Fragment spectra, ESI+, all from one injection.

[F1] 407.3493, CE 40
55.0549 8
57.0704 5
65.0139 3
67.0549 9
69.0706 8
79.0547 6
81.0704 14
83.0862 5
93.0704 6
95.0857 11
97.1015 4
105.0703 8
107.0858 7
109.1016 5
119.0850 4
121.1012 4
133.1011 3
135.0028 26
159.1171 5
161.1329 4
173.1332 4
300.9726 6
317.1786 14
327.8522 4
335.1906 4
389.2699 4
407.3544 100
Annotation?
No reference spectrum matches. Formula: undetermined. Small ions: 173.1332 C13H17+, 161.1329 C12H17+, 159.1171 C12H15+, 133.1011 C10H13+, 121.1012 C9H13+, 109.1016 C8H13+, 107.0858 C8H11+, 105.0703 C8H9+, 97.1015 C7H13+, 95.0857 C7H11+, 93.0704 C7H9+, 83.0862 C6H11+, 81.0704 C6H9+, 79.0547 C6H7+, 69.0706 C5H9+, 67.0549 C5H7+, 57.0704 C4H9+, 55.0549 C4H7+. Observed at 11.2 min.

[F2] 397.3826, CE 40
55.0550 6 C4H7+
57.0706 10 C4H9+
67.0549 8 C5H7+
69.0705 13 C5H9+
71.0862 7 C5H11+
81.0705 22 C6H9+
83.0862 7 C6H11+
90.9772 14
93.0705 11 C7H9+
95.0860 22 C7H11+
97.1015 6 C7H13+
105.0703 12 C8H9+
107.0859 12 C8H11+
109.1016 18 C8H13+
119.0859 11 C9H11+
121.1014 9 C9H13+
123.1171 8 C9H15+
133.1013 9 C10H13+
135.1169 19 C10H15+
147.1169 27 C11H15+
149.1325 10 C11H17+
161.1326 25 C12H17+
175.1483 11 C13H19+
189.1636 6 C14H21+
215.1793 7 C16H23+
329.2426 88
330.2462 12
397.3841 100 C29H49+ (precursor)
Best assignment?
Tentative composition C29H49+. This scan alone may not settle the call. Confidence 0.90. The spectrum may be mixed. Observed at 11.2 min.

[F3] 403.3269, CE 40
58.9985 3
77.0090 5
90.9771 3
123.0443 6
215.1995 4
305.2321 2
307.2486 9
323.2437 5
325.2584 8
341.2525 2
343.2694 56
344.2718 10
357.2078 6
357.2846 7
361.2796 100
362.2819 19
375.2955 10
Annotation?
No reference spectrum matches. Formula: undetermined. Precursor loses C3H6 to 361.2796. Small ions: 123.0443 C7H7O2+. Observed at 11.2 min.

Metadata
Source: Triticum aestivum
MS platform: Thermo Q Exactive HF-X Orbitrap
Material: grain
Extract: 80% methanol
Strain: Zhengmai 7698
Method: positive polarity, C18
Sample metadata: sample source: wheat grains; cultivar: ZM7698
Study: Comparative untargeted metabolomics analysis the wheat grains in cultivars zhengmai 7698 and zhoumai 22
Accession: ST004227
